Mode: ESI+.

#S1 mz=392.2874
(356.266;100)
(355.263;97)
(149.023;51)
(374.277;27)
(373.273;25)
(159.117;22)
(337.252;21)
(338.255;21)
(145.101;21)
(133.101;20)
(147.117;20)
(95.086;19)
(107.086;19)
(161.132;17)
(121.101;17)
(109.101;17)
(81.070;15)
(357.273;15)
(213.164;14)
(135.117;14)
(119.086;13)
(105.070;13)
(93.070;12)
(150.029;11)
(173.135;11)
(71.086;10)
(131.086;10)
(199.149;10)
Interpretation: The ion is C24H39O4+. Class: Steroids and steroid derivatives. The selected precursor is its M+1 isotope peak. Confidence 0.97. It comes off at 224 s.

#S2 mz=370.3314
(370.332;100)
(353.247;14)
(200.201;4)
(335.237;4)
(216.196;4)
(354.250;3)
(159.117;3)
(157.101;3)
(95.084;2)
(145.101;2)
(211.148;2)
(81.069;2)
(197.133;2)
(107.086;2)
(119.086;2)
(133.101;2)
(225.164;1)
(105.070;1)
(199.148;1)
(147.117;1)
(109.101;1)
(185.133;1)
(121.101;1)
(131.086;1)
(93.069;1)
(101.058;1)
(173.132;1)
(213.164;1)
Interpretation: By mass alone: 159.117 C12H15+, 157.101 C12H13+, 147.117 C11H15+, 145.101 C11H13+, 133.101 C10H13+, 131.086 C10H11+, 119.086 C9H11+, 109.101 C8H13+, 107.086 C8H11+, 105.070 C8H9+. No confident formula. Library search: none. It comes off at 224 s.

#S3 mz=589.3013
(464.218;100) "C26H30N3O5+"
(465.224;75) "C28H33O6+"
(348.207;43) "C22H26N3O+"
(589.301;42) "C33H41N4O6+ (precursor)"
(466.231;40) "C26H32N3O5+"
(346.191;40) "C22H24N3O+"
(299.138;30) "C17H19N2O3+"
(406.212;27) "C24H28N3O3+"
(343.165;20) "C19H23N2O4+"
(333.183;19)
(421.236;17)
(392.197;16) "C23H26N3O3+"
(347.194;12)
(349.210;11)
(405.204;11)
(301.154;11) "C17H21N2O3+"
(407.217;7)
(180.102;7) "C10H14NO2+"
(334.186;6)
(447.216;6) "C28H31O5+"
(393.201;5)
(422.239;5)
(291.195;5) "C18H27O3+"
(467.236;4)
(297.124;4)
(300.142;3)
(303.170;3)
(121.089;3)
Interpretation: Ion C33H41N4O6+, likely [M+H]+ of C33H40N4O6; structure open. Class: Tetrapyrroles and derivatives. Confidence 0.86. It comes off at 225 s.
Ranked candidates for C33H40N4O6 [M+H]+: 0.13 CC=C1C(=CC2=NC(=Cc3[nH]c(CC4NC(=O)C(CC)=C4C)c(C)c3CCC(=O)O)C(CCC(=O)O)=C2C)NC(=O)C1C (in silico); 0.87 none of these

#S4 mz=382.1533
(250.112;100) "C11H16N5S+"
(182.050;67) "C6H8N5S+"
(382.155;42) "C16H24N5O4S+ (precursor)"
(194.050;32)
(251.115;15)
(301.180;6)
(347.185;5)
(183.054;4)
(107.086;4)
(69.070;4)
(285.184;4)
(81.070;3)
(283.168;3)
(217.086;3)
(252.107;3)
(147.117;3)
(121.101;3)
(95.086;3)
(126.022;3)
(109.101;3)
(133.101;3)
(331.189;3)
(167.107;3)
(195.052;3)
(145.101;3)
(319.189;3)
(273.184;2)
(331.226;2)
Interpretation: Likely CSc1nc(NCC=C(C)C)c2ncn(C3OC(CO)C(O)C3O)c2n1 (C16H23N5O4S, [M+H]+). Confidence 0.73. It comes off at 225 s.
Ranked candidates for C16H23N5O4S [M+H]+: 0.73 CSc1nc(NCC=C(C)C)c2ncn(C3OC(CO)C(O)C3O)c2n1; 0.27 none of these

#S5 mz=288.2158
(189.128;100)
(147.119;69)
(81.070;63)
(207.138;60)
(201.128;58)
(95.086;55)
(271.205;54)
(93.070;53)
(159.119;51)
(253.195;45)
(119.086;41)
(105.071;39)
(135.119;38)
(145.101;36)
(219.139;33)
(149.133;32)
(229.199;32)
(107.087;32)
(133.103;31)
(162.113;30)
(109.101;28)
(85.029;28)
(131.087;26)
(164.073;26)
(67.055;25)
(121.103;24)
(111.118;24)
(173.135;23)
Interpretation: Tentative composition C15H30NO4+. It comes off at 226 s.

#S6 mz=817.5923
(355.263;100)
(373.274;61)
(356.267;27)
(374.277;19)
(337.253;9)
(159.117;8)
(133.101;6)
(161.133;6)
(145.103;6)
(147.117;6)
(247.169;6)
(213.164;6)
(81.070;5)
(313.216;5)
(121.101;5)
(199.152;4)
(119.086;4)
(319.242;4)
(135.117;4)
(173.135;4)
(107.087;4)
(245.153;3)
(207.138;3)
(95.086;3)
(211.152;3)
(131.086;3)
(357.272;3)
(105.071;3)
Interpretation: By mass alone: 161.133 C12H17+, 159.117 C12H15+, 147.117 C11H15+, 133.101 C10H13+, 81.070 C6H9+. No confident formula. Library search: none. It comes off at 226 s.

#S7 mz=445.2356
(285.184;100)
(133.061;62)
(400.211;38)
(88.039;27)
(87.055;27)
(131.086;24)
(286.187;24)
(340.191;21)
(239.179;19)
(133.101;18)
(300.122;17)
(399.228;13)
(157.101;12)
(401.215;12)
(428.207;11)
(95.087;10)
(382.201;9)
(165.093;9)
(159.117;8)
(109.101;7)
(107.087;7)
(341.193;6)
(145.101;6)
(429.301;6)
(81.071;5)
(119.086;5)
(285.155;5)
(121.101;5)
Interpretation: Tentative composition C24H38KO5+. This ion alone may not settle the call. Some main peaks are unassigned, so the spectrum may be mixed. It comes off at 227 s.

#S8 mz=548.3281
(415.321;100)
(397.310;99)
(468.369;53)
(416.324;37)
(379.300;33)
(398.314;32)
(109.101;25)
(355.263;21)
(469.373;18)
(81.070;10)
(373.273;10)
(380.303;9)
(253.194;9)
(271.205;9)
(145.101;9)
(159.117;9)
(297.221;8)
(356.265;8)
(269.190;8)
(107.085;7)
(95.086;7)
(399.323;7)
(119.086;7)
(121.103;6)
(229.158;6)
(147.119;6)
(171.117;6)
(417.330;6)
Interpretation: Tentative composition C27H50NO8S+. It comes off at 227 s.

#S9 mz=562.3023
(429.300;100) "C24H45O4S+"
(482.348;46) "C27H48NO6+ loss of SO3"
(430.303;33)
(411.288;26)
(483.352;16)
(393.278;10)
(412.292;8)
(269.190;6) "C19H25O+"
(431.310;6)
(95.086;5) "C7H11+"
(145.101;5) "C11H13+"
(159.119;4)
(126.022;4)
(81.070;4)
(229.159;4)
(147.119;4)
(253.199;3)
(107.087;3)
(429.218;3)
(135.119;3)
(121.103;3)
(251.183;3)
(243.178;3)
(394.291;3)
(133.103;3)
(109.102;3)
(86.097;3)
(157.103;3)
Interpretation: Tentative composition C27H48NO9S+. Confidence 0.81. It comes off at 229 s.

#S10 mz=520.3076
(126.022;100) "C2H8NO3S+"
(377.284;47)
(253.195;45)
(395.295;36)
(159.117;33) "C12H15+"
(269.189;32)
(383.149;29)
(95.085;29) "C7H11+"
(161.132;28) "C12H17+"
(502.300;27)
(109.101;25) "C8H13+"
(81.070;24) "C6H9+"
(211.148;24)
(121.028;23) "C7H5O2+"
(367.299;22)
(145.101;21) "C11H13+"
(97.101;21) "C7H13+"
(147.117;21) "C11H15+"
(349.289;21)
(121.101;20)
(173.133;19) "C13H17+"
(107.086;18) "C8H11+"
(520.311;18) "C27H47NNaO5S+ (precursor)"
(251.179;18)
(157.101;17) "C12H13+"
(175.148;17) "C13H19+"
(267.215;16) "C17H31S+"
(133.103;16)
Interpretation: Ion C27H47NNaO5S+, likely [M+Na]+ of C27H47NO5S; structure open. This ion alone may not settle the call. Confidence 0.71. It comes off at 230 s.

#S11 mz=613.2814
(462.267;100)
(337.252;53)
(126.022;48) "C2H8NO3S+"
(480.278;35)
(463.271;32)
(319.241;25)
(498.289;19) "C23H48NO6S2+"
(209.133;18)
(227.143;16) "C16H19O+"
(208.064;16) "C7H14NO4S+"
(338.255;15)
(180.102;15) "C10H14NO2+"
(481.281;12)
(199.148;9) "C15H19+"
(159.117;9) "C12H15+"
(213.164;8) "C16H21+"
(227.178;7) "C17H23+"
(499.291;7)
(464.269;7)
(320.245;7)
(516.300;6) "C26H46NO7S+ loss of H3NO3S"
(241.195;6) "C18H25+"
(211.148;5) "C16H19+"
(185.132;4) "C14H17+"
(107.086;4) "C8H11+"
(225.164;4) "C17H21+"
(210.136;3)
(145.101;3)
Interpretation: Tentatively 3-Sulfocholyltaurine, CC(CCC(=O)NCCS(=O)(=O)O)C1CCC2C3C(O)CC4CC(OS(=O)(=O)O)CCC4(C)C3CC(O)C12C or a related isomer (C26H45NO10S2, [M+NH4]+). Confidence 0.52. It comes off at 232 s.
Ranked candidates for C26H45NO10S2 [M+NH4]+: 0.28 3-Sulfocholyltaurine, CC(CCC(=O)NCCS(=O)(=O)O)C1CCC2C3C(O)CC4CC(OS(=O)(=O)O)CCC4(C)C3CC(O)C12C; 0.14 CC(CCC(=O)NCCS(=O)(=O)O)C1CCC2C3C(OS(=O)(=O)O)CC4CC(O)CCC4(C)C3CC(O)C12C; 0.03 CC(CCC(=O)NCCS(=O)(=O)O)C1CCC2C3C(O)CC4CC(O)CCC4(C)C3CC(OS(=O)(=O)O)C12C (in silico); 0.55 none of these

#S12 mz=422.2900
(369.242;100) "C24H33O3+ loss of 2 H2O + NH3"
(351.232;73) "C24H31O2+ loss of H9NO3"
(387.253;70) "C24H35O4+ loss of H2O + NH3"
(323.236;60) "C23H31O+ loss of CH9NO4"
(370.246;31)
(209.133;27) "C16H17+"
(229.159;25) "C16H21O+"
(352.235;23)
(388.256;22)
(333.221;20) "C24H29O+ loss of H11NO4"
(227.143;18) "C16H19O+"
(324.239;17)
(341.247;16) "C23H33O2+ loss of CH7NO3"
(405.264;15) "C24H37O5+ loss of NH3"
(213.164;13) "C16H21+"
(119.086;10) "C9H11+"
(307.205;8) "C22H27O+"
(145.101;8) "C11H13+"
(199.148;8) "C15H19+"
(107.085;8) "C8H11+"
(159.117;7) "C12H15+"
(311.200;7) "C21H27O2+"
(241.158;7)
(171.117;6) "C13H15+"
(147.117;6) "C11H15+"
(334.224;6)
(295.204;6) "C21H27O+"
(95.086;6) "C7H11+"
Interpretation: Tentatively 3a-7,12-diketo-cholanic-acid, CC(CCC(=O)O)C1CCC2C3C(=O)CC4CC(O)CCC4(C)C3CC(=O)C12C or a related isomer (C24H36O5, [M+NH4]+). Confidence 0.66. It comes off at 233 s.
Ranked candidates for C24H36O5 [M+NH4]+: 0.34 3a-7,12-diketo-cholanic-acid, CC(CCC(=O)O)C1CCC2C3C(=O)CC4CC(O)CCC4(C)C3CC(=O)C12C; 0.05 3alpha-Hydroxy-1,7-dioxo-5beta-cholan-24-oic Acid, CC(CCC(=O)O)C1CCC2C3C(=O)CC4CC(O)CC(=O)C4(C)C3CCC12C; 0.03 CC(CCC(=O)O)C1CCC2C3CC(=O)C4CC(=O)CCC4(C)C3CC(O)C12C; 0.58 none of these

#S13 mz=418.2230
(285.184;100) "C19H25O2+"
(106.050;45) "C3H8NO3+"
(286.188;23)
(131.086;23) "C10H11+"
(133.101;18) "C10H13+"
(399.326;12)
(239.179;11) "C18H23+"
(88.039;9) "C3H6NO2+"
(60.045;9) "C2H6NO+"
(418.222;9) "C23H32NO6+ (precursor)"
(372.217;8) "C22H30NO4+ loss of CH2O2"
(381.315;7)
(400.329;7)
(290.138;7) "C16H20NO4+"
(109.101;7) "C8H13+"
(157.101;7) "C12H13+"
(145.101;6) "C11H13+"
(95.085;6) "C7H11+"
(159.117;6) "C12H15+"
(81.070;6) "C6H9+"
(107.086;5) "C8H11+"
(121.101;5)
(147.117;4) "C11H15+"
(119.086;4) "C9H11+"
(382.318;4)
(336.253;4)
(93.070;4)
(213.164;4)
Interpretation: Tentative composition C23H32NO6+. Confidence 0.80. It comes off at 234 s.

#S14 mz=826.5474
(387.253;100) "C24H35O4+"
(405.264;94) "C24H37O5+"
(369.242;81) "C24H33O3+"
(351.232;51) "C24H31O2+"
(323.236;33) "C23H31O+"
(388.257;29)
(406.267;27)
(370.246;20)
(341.247;13) "C23H33O2+"
(352.235;13)
(333.221;13) "C24H29O+"
(209.133;10) "C16H17+"
(229.159;10) "C16H21O+"
(324.240;8)
(285.184;8) "C19H25O2+"
(227.143;7) "C16H19O+"
(307.204;4) "C22H27O+"
(213.164;4)
(311.201;4)
(199.148;4)
(371.252;3)
(418.223;3)
(407.271;3)
(447.347;3)
(106.050;3)
(389.260;3)
(342.252;3)
(295.205;3)
Interpretation: Ion C48H76NO10+, likely [2M+NH4]+ of C24H36O5; structure open. This ion alone may not settle the call. Confidence 0.82. It comes off at 235 s.

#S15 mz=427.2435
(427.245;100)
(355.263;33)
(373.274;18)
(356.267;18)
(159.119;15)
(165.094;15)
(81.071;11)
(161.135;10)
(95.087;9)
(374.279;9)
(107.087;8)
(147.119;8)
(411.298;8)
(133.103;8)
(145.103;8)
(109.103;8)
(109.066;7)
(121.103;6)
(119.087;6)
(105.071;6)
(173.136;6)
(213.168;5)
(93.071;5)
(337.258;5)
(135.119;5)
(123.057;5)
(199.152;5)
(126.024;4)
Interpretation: Tentative composition C24H36NaO5+. A better scan would help confirm this. It comes off at 235 s.

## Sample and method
Source: Mus musculus
MS platform: Q-Exactive
Study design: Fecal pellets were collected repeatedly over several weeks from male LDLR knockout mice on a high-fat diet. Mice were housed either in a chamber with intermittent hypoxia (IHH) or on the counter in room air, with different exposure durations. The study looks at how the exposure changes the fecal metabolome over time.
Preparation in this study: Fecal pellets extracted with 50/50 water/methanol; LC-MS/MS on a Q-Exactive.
Latitude and longitude as deposited: 32.84 N, 117.26 W
Material: feces
Treatment: room air control
Time: collection 3
Medium: high-fat diet
Setting: On counter
Dose: 4 weeks
Cage: 11
Genotype: LDLR knockout
Extract: 50/50 water/methanol
Data set: Mouse Fecal Metabolites
Keywords: Mouse, Fecal, Feces
